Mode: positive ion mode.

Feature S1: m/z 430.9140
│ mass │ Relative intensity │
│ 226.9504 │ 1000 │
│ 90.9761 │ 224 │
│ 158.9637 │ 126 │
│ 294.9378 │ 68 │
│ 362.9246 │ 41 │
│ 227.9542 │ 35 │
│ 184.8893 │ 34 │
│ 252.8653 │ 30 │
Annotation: Reads as inorganic or metal-containing ion. (p = 0.80). Observed at 14.6 min.

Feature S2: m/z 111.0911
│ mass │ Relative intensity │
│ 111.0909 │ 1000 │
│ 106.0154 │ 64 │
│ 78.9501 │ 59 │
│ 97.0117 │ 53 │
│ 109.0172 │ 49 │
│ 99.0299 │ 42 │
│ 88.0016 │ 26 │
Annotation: Ion formula probably C6H11N2+. A better scan would help confirm this. Observed at 14.6 min.

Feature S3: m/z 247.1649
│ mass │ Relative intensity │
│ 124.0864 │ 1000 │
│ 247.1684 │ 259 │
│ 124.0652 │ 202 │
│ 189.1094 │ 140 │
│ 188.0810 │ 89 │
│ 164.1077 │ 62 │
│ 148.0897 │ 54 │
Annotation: Ion formula C12H19N6+; adduct and structure open. A better scan would help confirm this. (p = 0.94). Observed at 14.6 min.
Assigned peaks: 247.1684 C12H19N6+ (precursor); 124.0864 C6H10N3+ (C6H9N3 lost)

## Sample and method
Mass spectrometer: maXis
Run type: pooled QC
Dataset: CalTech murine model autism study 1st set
